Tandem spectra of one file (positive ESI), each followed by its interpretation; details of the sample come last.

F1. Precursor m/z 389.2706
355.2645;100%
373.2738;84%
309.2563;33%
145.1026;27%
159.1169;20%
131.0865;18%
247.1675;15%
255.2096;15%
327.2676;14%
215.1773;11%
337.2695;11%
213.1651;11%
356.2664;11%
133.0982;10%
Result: Ion formula probably C24H37O4+. Elutes at 4.8 min.

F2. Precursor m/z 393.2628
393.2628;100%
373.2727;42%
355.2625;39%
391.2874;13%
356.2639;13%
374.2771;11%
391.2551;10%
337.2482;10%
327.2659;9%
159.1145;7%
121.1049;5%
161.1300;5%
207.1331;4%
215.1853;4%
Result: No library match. No formula scored well. Elutes at 4.8 min.

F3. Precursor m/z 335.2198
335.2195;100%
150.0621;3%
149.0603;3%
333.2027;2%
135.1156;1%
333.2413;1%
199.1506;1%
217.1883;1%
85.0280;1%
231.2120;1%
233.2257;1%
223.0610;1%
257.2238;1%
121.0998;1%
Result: The ion is C18H32NaO4+. This scan alone may not settle the call. Elutes at 5.1 min.

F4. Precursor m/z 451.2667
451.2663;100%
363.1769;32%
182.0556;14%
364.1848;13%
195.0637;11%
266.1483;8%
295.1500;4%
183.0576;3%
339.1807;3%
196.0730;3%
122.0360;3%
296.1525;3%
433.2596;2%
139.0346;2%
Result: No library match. No formula scored well. Elutes at 5.4 min.

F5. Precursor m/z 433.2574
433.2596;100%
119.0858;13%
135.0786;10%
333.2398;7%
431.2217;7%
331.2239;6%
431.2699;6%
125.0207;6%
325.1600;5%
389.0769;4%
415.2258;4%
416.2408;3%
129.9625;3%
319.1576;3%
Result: Ion formula probably C25H37O6+. This scan alone may not settle the call. Elutes at 5.1 min.

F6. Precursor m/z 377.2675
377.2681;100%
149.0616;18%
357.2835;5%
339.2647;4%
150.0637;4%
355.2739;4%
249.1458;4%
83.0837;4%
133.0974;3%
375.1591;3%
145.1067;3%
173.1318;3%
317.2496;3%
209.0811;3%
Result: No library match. No formula scored well. By mass alone: 173.1318 C13H17+, 133.0974 C5H13N2O2+. Elutes at 5.3 min.

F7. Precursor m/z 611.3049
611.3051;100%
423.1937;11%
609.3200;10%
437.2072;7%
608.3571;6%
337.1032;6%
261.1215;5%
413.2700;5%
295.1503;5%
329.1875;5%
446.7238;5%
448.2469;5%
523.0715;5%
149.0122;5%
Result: The ion is C29H48NaO12+. This scan alone may not settle the call. Elutes at 4.9 min.

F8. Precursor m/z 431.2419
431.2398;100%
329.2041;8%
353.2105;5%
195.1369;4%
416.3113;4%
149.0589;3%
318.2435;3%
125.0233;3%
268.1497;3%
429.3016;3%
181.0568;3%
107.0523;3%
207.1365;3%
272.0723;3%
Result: Ion formula probably C23H36NaO6+. This scan alone may not settle the call. Elutes at 5.4 min.

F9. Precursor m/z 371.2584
371.2573;100% precursor
325.2525;94% C23H33O+ loss of CH2O2
147.1158;41% C11H15+
353.2460;29% C24H33O2+ loss of H2O
145.1024;18%
335.2390;16%
326.2556;16%
199.1474;15% C15H19+ loss of C9H16O3
197.1323;13% C15H17+ loss of C9H18O3
157.1007;11% C12H13+
213.1618;9%
161.1310;8%
165.1277;7% C11H17O+
133.1008;7% C10H13+
Result: The ion is C24H35O3+. This scan alone may not settle the call. Elutes at 5.0 min.

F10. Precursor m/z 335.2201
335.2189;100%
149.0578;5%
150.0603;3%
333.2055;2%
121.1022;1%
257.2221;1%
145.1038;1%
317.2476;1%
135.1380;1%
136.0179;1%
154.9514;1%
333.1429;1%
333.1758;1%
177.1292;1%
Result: The ion is C18H32NaO4+. This scan alone may not settle the call. Elutes at 5.1 min.

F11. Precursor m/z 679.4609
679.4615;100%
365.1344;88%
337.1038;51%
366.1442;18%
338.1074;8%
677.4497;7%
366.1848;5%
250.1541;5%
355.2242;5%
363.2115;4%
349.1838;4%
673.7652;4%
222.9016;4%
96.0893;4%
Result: Ion formula probably C33H68NaO12+. This ion alone may not settle the call. Elutes at 5.2 min.

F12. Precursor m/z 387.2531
369.2428;100% C24H33O3+ loss of H2O
323.2369;44% C23H31O+ loss of CH2O2 + H2O
370.2422;20%
351.2378;16%
145.0992;10%
324.2390;9%
227.1406;8%
213.1623;6%
228.2401;6%
199.1479;5% C15H19+ loss of C9H16O4
385.2726;5%
93.0689;5% C7H9+
305.2287;5%
323.1843;5%
Result: Ion C24H35O4+, likely [M+H]+ of C24H34O4; structure open. This scan alone may not settle the call. Elutes at 4.8 min.
Structure candidates, most likely first: 1,7-Dioxo-5beta-chol-2-en-24-oic acid, CC(CCC(=O)O)C1CCC2C3C(=O)CC4CC=CC(=O)C4(C)C3CCC12C as [M+H]+: 4% | 3alpha-Hydroxy-12-oxo-5beta-chola-7,9(11)-dien-24-oic Acid, CC(CCC(=O)O)C1CCC2C3=CCC4CC(O)CCC4(C)C3=CC(=O)C21C as [M+H]+: 3% | 7,12-Dioxochol-5-en-24-oic Acid, CC(CCC(=O)O)C1CCC2C3C(=O)C=C4CCCCC4(C)C3CC(=O)C12C as [M+H]+: 3% | 3a-7,12-diketo-cholanic-acid, CC(CCC(=O)O)C1CCC2C3C(=O)CC4CC(O)CCC4(C)C3CC(=O)C12C as [M+H-H2O]+: 3% | not listed: 87%

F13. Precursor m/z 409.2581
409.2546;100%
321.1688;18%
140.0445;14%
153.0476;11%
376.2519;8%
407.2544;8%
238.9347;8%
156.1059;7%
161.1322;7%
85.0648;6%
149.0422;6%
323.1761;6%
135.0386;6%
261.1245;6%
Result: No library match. No formula scored well. By mass alone: 161.1322 C12H17+, 85.0648 C5H9O+. Elutes at 4.9 min.

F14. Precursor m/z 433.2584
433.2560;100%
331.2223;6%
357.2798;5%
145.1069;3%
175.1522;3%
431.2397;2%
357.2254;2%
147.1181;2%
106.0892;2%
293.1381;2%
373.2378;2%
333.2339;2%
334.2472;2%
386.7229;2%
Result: Ion formula probably C25H37O6+. Elutes at 5.1 min.

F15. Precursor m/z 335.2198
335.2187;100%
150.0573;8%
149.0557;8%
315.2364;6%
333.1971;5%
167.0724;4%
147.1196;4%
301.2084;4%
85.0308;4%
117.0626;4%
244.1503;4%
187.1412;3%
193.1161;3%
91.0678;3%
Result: Ion formula probably C18H32NaO4+. This scan alone may not settle the call. Elutes at 5.1 min.

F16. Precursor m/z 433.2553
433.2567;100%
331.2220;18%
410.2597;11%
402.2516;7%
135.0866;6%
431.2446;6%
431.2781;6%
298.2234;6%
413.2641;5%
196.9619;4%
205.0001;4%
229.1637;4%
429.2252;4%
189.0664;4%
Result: Ion formula probably C23H38NaO6+. Elutes at 4.9 min.

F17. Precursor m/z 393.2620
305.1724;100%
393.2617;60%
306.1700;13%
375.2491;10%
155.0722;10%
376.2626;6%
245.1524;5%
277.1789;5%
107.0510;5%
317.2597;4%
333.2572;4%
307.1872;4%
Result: Ion formula probably C23H37O5+. This scan alone may not settle the call. Elutes at 5.4 min.

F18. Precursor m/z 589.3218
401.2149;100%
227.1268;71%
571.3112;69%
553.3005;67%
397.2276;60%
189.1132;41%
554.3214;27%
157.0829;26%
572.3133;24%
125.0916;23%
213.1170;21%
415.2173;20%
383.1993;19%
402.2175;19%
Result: The ion is C29H49O12+. This scan alone may not settle the call. Elutes at 4.9 min.

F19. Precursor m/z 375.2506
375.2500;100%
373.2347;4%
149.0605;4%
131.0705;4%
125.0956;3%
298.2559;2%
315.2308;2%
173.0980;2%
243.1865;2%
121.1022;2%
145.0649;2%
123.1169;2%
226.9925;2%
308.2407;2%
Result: Ion formula probably C21H36NaO4+. This scan alone may not settle the call. Elutes at 5.4 min.

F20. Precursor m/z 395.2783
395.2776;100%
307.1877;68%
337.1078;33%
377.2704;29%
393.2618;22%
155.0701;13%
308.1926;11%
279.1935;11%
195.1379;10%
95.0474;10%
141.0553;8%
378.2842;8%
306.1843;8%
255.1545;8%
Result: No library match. No formula scored well. By mass alone: 155.0701 C8H11O3+. Elutes at 5.3 min.

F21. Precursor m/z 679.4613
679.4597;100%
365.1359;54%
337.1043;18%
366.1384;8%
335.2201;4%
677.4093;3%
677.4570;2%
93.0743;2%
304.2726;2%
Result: Ion formula probably C33H68NaO12+. This ion alone may not settle the call. Elutes at 5.2 min.

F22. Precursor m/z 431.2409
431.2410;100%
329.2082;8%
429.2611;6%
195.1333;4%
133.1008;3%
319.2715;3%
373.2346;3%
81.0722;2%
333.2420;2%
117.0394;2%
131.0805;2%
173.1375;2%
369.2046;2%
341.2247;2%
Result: Ion formula probably C23H36NaO6+. Elutes at 5.4 min.

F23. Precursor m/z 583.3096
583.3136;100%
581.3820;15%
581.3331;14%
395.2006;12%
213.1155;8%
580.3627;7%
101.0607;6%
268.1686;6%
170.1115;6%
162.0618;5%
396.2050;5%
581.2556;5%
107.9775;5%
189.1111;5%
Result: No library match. No formula scored well. Elutes at 4.8 min.

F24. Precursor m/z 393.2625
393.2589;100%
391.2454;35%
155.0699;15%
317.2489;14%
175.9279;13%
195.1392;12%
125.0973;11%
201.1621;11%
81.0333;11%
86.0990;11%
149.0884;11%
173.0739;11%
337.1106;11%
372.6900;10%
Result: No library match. No formula scored well. By mass alone: 155.0699 C8H11O3+, 81.0333 C5H5O+. Elutes at 5.4 min.

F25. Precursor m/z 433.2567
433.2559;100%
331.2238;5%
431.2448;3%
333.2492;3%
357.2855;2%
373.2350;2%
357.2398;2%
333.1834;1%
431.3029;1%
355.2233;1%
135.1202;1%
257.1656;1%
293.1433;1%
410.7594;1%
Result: Ion formula probably C25H37O6+. This scan alone may not settle the call. Elutes at 5.1 min.

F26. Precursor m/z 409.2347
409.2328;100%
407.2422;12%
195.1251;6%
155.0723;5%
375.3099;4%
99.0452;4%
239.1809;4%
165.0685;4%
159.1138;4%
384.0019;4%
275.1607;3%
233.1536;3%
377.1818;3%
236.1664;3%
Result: The ion is C24H34NaO4+. This ion alone may not settle the call. Elutes at 4.8 min.

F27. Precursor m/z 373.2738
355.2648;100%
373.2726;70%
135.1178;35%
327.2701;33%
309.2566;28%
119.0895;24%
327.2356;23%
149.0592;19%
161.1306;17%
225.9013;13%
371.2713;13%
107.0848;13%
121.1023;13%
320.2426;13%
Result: The ion is C24H37O3+. Elutes at 4.7 min.

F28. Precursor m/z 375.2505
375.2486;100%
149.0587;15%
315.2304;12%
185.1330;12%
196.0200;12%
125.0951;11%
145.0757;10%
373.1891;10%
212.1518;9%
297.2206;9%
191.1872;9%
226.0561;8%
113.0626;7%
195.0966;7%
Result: The ion is C21H36NaO4+. This ion alone may not settle the call. Elutes at 5.1 min.

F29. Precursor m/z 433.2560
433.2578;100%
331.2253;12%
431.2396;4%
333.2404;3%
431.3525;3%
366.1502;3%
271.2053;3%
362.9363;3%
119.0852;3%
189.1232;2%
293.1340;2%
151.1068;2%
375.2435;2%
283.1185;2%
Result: Ion formula probably C23H38NaO6+. Elutes at 5.2 min.

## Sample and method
Species: Homo sapiens
Instrument: maXis
Preparation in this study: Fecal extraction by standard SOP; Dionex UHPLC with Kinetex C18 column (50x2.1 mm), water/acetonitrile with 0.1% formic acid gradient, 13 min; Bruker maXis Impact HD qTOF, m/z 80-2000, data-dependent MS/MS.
Material: feces
Dataset: Danone fermentation study
Keywords: fecal, fermentation, fermented foods
